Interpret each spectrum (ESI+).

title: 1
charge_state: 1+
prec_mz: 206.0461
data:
  85.0286: 98  # C4H5O2+
  86.0319: 45
  86.0966: 143  # C5H12N+
  87.0325: 64
  87.0442: 19  # C4H7O2+
  97.0286: 25  # C5H5O2+
  98.0603: 18
  116.0707: 21  # C5H10NO2+
  126.0887: 25  # C5H13NNaO+
  146.9724: 455  # C2H4NaO4S+
  147.0542: 23
  170.0816: 17
  188.0927: 34
  206.0460: 999  # C5H13NNaO4S+ precursor
Likely choline sulfate, C[N+](C)(C)CCOS(=O)(=O)[O-] (C5H13NO4S, [M+Na]+). Class: Organic sulfuric acids and derivatives. tR 35 s.
Structure candidates for C5H13NO4S [M+Na]+, most likely first: choline sulfate, C[N+](C)(C)CCOS(=O)(=O)[O-] 0.79; none of these 0.21

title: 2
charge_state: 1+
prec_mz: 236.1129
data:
  110.0716: 50
  111.0442: 90  # C6H7O2+
  111.0748: 37
  117.0546: 40
  159.0654: 999  # C7H11O4+
Tentatively triacetin, CC(=O)OCC(COC(C)=O)OC(C)=O (C9H14O6, [M+NH4]+). tR 56 s.
Structure candidates for C9H14O6 [M+NH4]+, most likely first: triacetin, CC(=O)OCC(COC(C)=O)OC(C)=O 0.54; [2-acetyloxy-2-(2-oxopropoxy)ethyl] acetate, CC(=O)COC(COC(C)=O)OC(C)=O 0.04; 1,1-diacetyloxypropan-2-yl acetate, CC(=O)OC(C)C(OC(C)=O)OC(C)=O 0.04; none of these 0.38

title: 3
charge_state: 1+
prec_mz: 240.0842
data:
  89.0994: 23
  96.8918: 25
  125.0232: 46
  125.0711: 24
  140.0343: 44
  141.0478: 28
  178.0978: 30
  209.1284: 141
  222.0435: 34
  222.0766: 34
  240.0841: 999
Tentative composition C9H15NNaO5+. May be an in-source fragment. tR 90 s.

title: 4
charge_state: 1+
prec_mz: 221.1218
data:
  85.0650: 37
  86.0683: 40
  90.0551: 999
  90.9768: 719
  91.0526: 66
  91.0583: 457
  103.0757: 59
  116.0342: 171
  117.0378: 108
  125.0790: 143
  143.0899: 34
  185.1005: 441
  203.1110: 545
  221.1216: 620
The ion is C9H18NO5+. What was isolated is the M+1 isotope of that ion. tR 174 s.

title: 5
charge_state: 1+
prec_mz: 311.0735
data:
  82.9577: 28
  111.0383: 26
  122.0151: 31
  149.0212: 298  # C6H6NaO3+
  185.0424: 192  # C6H10NaO5+
  279.8337: 28
  311.0737: 999  # C12H16NaO8+ precursor
Tentatively Cc1occc(=O)c1OC1OC(CO)C(O)C(O)C1O or a related isomer (C12H16O8, [M+Na]+). tR 176 s.
Structure candidates for C12H16O8 [M+Na]+, most likely first: Cc1occc(=O)c1OC1OC(CO)C(O)C(O)C1O 0.23; Glucosylisomaltol, CC(=O)c1occc1OC1OC(CO)C(O)C(O)C1O 0.09; CC(=O)c1cc(OC2OC(CO)C(O)C(O)C2O)co1 0.07; none of these 0.61

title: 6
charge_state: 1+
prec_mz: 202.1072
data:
  79.1038: 62
  95.0859: 70  # C7H11+
  98.0241: 86  # C4H4NO2+
  100.9178: 54
  116.0342: 223  # C4H6NO3+
  124.0759: 138  # C7H10NO+
  142.0861: 250  # C7H12NO2+
  156.9755: 74
  160.9869: 69
  178.9594: 60
  184.0089: 57
  184.0968: 323  # C9H14NO3+
  184.9929: 67
  202.1074: 999  # C9H16NO4+ precursor
The ion is C9H16NO4+. tR 186 s.
Structure candidates for C9H17NO5 [M+H-H2O]+, most likely first: pantothenic acid, CC(C)(CO)C(O)C(=O)NCCC(=O)O 0.30; none of these 0.70

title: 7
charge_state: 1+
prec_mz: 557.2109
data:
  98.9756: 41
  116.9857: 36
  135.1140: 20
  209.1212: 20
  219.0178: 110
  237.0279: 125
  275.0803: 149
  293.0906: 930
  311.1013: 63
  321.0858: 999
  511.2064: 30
Tentative formulas, best first: C24H37N4O7S2+ (89% of fragment height). tR 250 s.

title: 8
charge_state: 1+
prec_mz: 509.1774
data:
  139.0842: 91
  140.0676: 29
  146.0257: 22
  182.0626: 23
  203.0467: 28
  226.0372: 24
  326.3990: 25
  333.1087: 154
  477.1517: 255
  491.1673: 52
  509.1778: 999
Neutral losses: H2O to 491.1673, CH4O to 477.1517. tR 272 s.

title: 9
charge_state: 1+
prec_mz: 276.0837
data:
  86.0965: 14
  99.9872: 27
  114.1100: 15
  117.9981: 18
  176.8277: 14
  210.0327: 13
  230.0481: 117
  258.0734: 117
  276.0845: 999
Neutral losses: H2O to 258.0734. Low-mass fragments fit 86.0965 C5H12N+. tR 290 s.

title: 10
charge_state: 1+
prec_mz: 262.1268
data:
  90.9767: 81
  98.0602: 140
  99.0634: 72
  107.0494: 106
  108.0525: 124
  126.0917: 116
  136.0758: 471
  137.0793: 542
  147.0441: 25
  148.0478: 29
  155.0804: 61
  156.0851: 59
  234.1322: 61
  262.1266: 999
The ion is C14H17N2O3+. Class: Carboxylic acids and derivatives. What was isolated is the M+1 isotope of that ion. tR 306 s.

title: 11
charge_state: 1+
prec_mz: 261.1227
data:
  86.0965: 707  # C5H12N+
  98.0603: 78  # C5H8NO+
  102.0552: 133  # C4H8NO2+
  107.0492: 161  # C7H7O+
  132.1019: 482
  136.0758: 788  # C8H10NO+
  147.0447: 42  # C9H7O2+
  155.0818: 155  # C7H11N2O2+
  156.9884: 37
  188.0703: 43  # C11H10NO2+
  233.1294: 45  # C13H17N2O2+
  237.9089: 71
  243.1119: 68  # C14H15N2O2+
  261.1235: 999  # C14H17N2O3+ precursor
Tentatively cyclo(tyrosyl-prolyl), O=C1NC(Cc2ccc(O)cc2)C(=O)N2CCCC12 or a related isomer (C14H16N2O3, [M+H]+). Class: Carboxylic acids and derivatives. A better scan would help confirm this. tR 312 s.
Structure candidates for C14H16N2O3 [M+H]+, most likely first: cyclo(tyrosyl-prolyl), O=C1NC(Cc2ccc(O)cc2)C(=O)N2CCCC12 0.64; cyclo(Phe-4-Hyp), O=C1C(Cc2ccccc2)N=C(O)C2CC(O)CN12 0.11; cyclo(-L-Phe-D-6-Hyp), O=C1C(Cc2ccccc2)N=C(O)C2(O)CCCN12 0.03; none of these 0.22

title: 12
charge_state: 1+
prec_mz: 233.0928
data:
  86.0603: 600  # C4H8NO+
  120.0450: 53  # C7H6NO+
  146.0601: 38
  147.0921: 222  # C9H11N2+
  148.0398: 192  # C8H6NO2+
  160.2033: 27
  173.0713: 42  # C10H9N2O+
  174.0553: 180  # C10H8NO2+
  175.0533: 29
  176.9377: 46
  191.0817: 999  # C10H11N2O2+
  192.0593: 30
  204.9346: 32
  233.0928: 661  # C12H13N2O3+ precursor
Tentative composition C12H13N2O3+. tR 321 s.
Structure candidates, most likely first: 2-(2-acetamidoethylcarbamoyl)benzoic acid, CC(=O)NCCNC(=O)c1ccccc1C(=O)O as [M+H-H2O]+ 0.19; CC(=O)N1CCN=C1c1ccc(C(=O)O)cc1 as [M+H]+ (in silico) 0.03; none of these 0.78

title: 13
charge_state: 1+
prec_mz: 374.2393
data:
  87.0443: 52  # C4H7O2+
  89.0598: 999  # C4H9O2+
  101.0601: 311  # C5H9O2+
  107.0703: 35
  133.0859: 592  # C6H13O3+
  145.0861: 339  # C7H13O3+
  151.0968: 66  # C6H15O4+
  163.0973: 39
  177.1122: 48  # C8H17O4+
  189.1118: 32
  195.1227: 122  # C8H19O5+
  207.1233: 140
  251.1498: 33
  357.2122: 598  # C15H33O9+
Tentatively 1,3-bis[2-[2-(2-hydroxyethoxy)ethoxy]ethoxy]propan-2-ol, OCCOCCOCCOCC(O)COCCOCCOCCO or a related isomer (C15H32O9, [M+NH4]+). Class: Glycerolipids. tR 323 s.
Structure candidates for C15H32O9 [M+NH4]+, most likely first: 1,3-bis[2-[2-(2-hydroxyethoxy)ethoxy]ethoxy]propan-2-ol, OCCOCCOCCOCC(O)COCCOCCOCCO 0.32; OCCOCCOCC(COCCOCCO)OCCOCCO 0.07; OCCOCCOCCOCCOCCOCCOCC(O)CO 0.04; none of these 0.57

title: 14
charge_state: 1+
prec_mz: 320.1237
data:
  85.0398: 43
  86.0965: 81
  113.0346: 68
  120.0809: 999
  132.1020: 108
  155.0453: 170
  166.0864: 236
Tentative formulas, best first: C15H18N3O5+ (100% of fragment height). The first would be C15H17N3O5 as [M+H]+. Assuming C15H18N3O5+: assigned ions: 166.0864 C9H12NO2+, 155.0453 C6H7N2O3+, 120.0809 C8H10N+, 113.0346 C4H5N2O2+, 86.0965 C5H12N+, 85.0398 C3H5N2O+. tR 327 s.

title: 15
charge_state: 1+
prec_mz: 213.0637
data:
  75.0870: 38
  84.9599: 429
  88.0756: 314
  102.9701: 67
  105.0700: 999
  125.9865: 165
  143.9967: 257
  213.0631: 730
Low-mass fragments fit 105.0700 C8H9+, 88.0756 C4H10NO+. tR 339 s.

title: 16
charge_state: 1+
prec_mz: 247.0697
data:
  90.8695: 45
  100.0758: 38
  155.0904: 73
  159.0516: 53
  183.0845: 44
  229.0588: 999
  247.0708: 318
Tentative formulas, best first: C5H16N2O7P+ (56% of fragment height). Neutral losses: H2O to 229.0588. tR 347 s.

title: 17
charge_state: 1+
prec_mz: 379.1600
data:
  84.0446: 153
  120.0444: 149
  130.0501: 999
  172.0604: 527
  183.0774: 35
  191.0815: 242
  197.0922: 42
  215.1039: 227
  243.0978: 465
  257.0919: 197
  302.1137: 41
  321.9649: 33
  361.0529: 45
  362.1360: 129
Tentative formulas, best first: C17H23N4O6+ (91% of fragment height). Assuming C17H23N4O6+: fragment formulas: 362.1360 C17H20N3O6+, 302.1137 C15H16N3O4+, 257.0919 C14H13N2O3+, 243.0978 C10H15N2O5+, 215.1039 C9H15N2O4+, 197.0922 C9H13N2O3+, 191.0815 C10H11N2O2+, 172.0604 C7H10NO4+, 130.0501 C5H8NO3+, 120.0444 C7H6NO+, 84.0446 C4H6NO+. tR 349 s.

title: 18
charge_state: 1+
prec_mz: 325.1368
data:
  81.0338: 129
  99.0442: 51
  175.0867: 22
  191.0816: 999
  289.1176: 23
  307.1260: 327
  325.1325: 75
Tentative formulas, best first: C13H22N2NaO6+ (89% of fragment height). The first would be C13H22N2O6 as [M+Na]+. Assuming C13H22N2NaO6+: peaks explained: 307.1260 C13H20N2NaO5+, 191.0816 C10H11N2O2+, 99.0442 C5H7O2+, 81.0338 C5H5O+. Neutral losses: H2O to 307.1260. tR 373 s.

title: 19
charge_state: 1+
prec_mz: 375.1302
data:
  85.0286: 86  # C4H5O2+
  86.0967: 72  # C5H12N+
  97.0284: 187  # C5H5O2+
  115.0387: 78  # C5H7O3+
  207.2413: 47
  222.0981: 39
  243.0879: 899  # C12H11N4O2+
  250.1885: 45
  285.0978: 265  # C14H13N4O3+
  285.1978: 40
  321.9810: 39
  339.1072: 85  # C17H15N4O4+
  357.1208: 288  # C17H17N4O5+
  375.1299: 999  # C17H19N4O6+ precursor
Ion C17H19N4O6+, likely [M+H]+ of C17H18N4O6; structure open. Class: Pteridines and derivatives. tR 398 s.
Structure candidates for C17H18N4O6 [M+H]+, most likely first: Vitamin B2 aldehyde, Cc1cc2nc3c(=O)[nH]c(=O)nc-3n(CC(O)C(O)C(O)C=O)c2cc1C 0.30; Cc1cc2nc3c(=O)[nH]c(=O)nc-3n(CC3OC(O)C(O)C3O)c2cc1C 0.14; none of these 0.56

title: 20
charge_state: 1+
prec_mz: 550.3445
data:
  87.0442: 92  # C4H7O2+
  89.0599: 999  # C4H9O2+
  101.0599: 139  # C5H9O2+
  113.8608: 23
  132.1067: 22
  133.0861: 830  # C6H13O3+
  145.0862: 165  # C7H13O3+
  177.1127: 170  # C8H17O4+
  189.1125: 44  # C9H17O4+
  215.1279: 32
  239.1495: 32
  533.3141: 176  # C23H49O13+
Tentatively OCCOCCOCCOCC(COCCOCCO)(COCCOCCO)COCCOCCO or a related isomer (C23H48O13, [M+NH4]+). tR 407 s.

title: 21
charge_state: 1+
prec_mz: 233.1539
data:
  105.0698: 155  # C8H9+
  119.0855: 157  # C9H11+
  130.0653: 171
  131.0856: 173  # C10H11+
  145.1015: 270  # C11H13+
  159.1168: 176  # C12H15+
  173.0962: 175  # C12H13O+
  173.1330: 314  # C13H17+
  187.0867: 95
  187.1482: 333  # C14H19+
  191.0703: 702
  203.1181: 261
  215.1433: 496  # C15H19O+
  233.1538: 999  # C15H21O2+ precursor
The ion is C15H21O2+. tR 429 s.

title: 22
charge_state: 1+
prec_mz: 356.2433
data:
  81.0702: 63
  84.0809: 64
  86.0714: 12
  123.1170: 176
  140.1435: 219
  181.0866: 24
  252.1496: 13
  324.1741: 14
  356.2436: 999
Tentative formulas, best first: C19H34NO5+ (88% of fragment height). Assuming C19H34NO5+: peaks explained: 181.0866 C10H13O3+, 140.1435 C9H18N+, 123.1170 C9H15+, 84.0809 C5H10N+, 81.0702 C6H9+. tR 442 s.

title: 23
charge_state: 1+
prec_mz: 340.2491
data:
  123.1168: 107  # C9H15+
  140.1434: 266  # C9H18N+
  201.1116: 25  # C10H17O4+
  257.0119: 18
  340.2489: 999  # C19H34NO4+ precursor
Ion C19H34NO4+, likely [M+H]+ of C19H33NO4; structure open. tR 483 s.

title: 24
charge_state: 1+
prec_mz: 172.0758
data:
  89.0710: 25
  89.9399: 52
  103.0544: 74  # C8H7+
  107.9506: 41
  117.0700: 130  # C9H9+
  125.9608: 63
  129.0698: 124  # C10H9+
  130.9664: 137
  143.0734: 37  # C10H9N+•
  144.0807: 285  # C10H10N+
  145.0654: 70  # C10H9O+
  148.9772: 330
  155.0490: 38  # C11H7O+
  172.0758: 999  # C11H10NO+ precursor
The ion is C11H10NO+. tR 508 s.

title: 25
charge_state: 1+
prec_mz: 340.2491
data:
  81.0701: 47  # C6H9+
  84.0810: 39  # C5H10N+
  95.0859: 7
  123.1168: 179  # C9H15+
  138.0914: 8  # C8H12NO+
  140.1434: 124  # C9H18N+
  197.1279: 14
  201.1123: 45  # C10H17O4+
  243.1339: 37
  309.7425: 6
  340.2487: 999  # C19H34NO4+ precursor
Ion C19H34NO4+, likely [M+H]+ of C19H33NO4; structure open. tR 513 s.

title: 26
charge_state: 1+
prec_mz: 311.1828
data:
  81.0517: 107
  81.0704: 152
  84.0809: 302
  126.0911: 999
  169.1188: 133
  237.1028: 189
Low-mass fragments fit 84.0809 C5H10N+, 81.0704 C6H9+. Commonly read as 84.0809 (lysine or pipecolate immonium), though other structures fit. tR 518 s.

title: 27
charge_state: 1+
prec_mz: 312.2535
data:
  81.0701: 70  # C6H9+
  84.0809: 43  # C5H10N+
  109.0650: 15  # C7H9O+
  109.1013: 31  # C8H13+
  121.1011: 38  # C9H13+
  123.1169: 196  # C9H15+
  140.1436: 101  # C9H18N+
  147.1172: 12  # C11H15+
  173.1176: 15  # C9H17O3+
  203.1429: 29
  231.1379: 37
  249.1479: 16
  267.1592: 105
  312.2527: 999  # C18H34NO3+ precursor
Tentative composition C18H34NO3+. tR 531 s.

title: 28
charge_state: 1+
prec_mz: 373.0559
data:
  268.0365: 21
  282.0516: 66
  283.0599: 42  # C16H11O5+
  296.0311: 132
  311.0546: 999  # C17H11O6+
  341.0300: 24
  355.0452: 91  # C18H11O8+
  373.0544: 148  # C18H13O9+ precursor
Tentative composition C18H13O9+. tR 572 s.

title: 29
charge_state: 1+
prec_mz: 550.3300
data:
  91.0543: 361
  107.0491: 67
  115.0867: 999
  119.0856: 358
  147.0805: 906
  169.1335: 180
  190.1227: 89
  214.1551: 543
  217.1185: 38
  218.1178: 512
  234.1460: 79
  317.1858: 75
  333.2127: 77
Low-mass fragments fit 119.0856 C9H11+, 115.0867 C5H11N2O+, 91.0543 C7H7+. Commonly read as 91.0543 (benzyl or tropylium), though other structures fit. tR 586 s.

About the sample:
Source: Fusarium culmorum
Mass spectrometer: Q-Exactive
Preparation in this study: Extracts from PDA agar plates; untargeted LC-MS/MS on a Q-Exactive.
Treatment: monoculture
Medium: PDA agar
Dataset: Fusarium - Serratia Interaction
Repository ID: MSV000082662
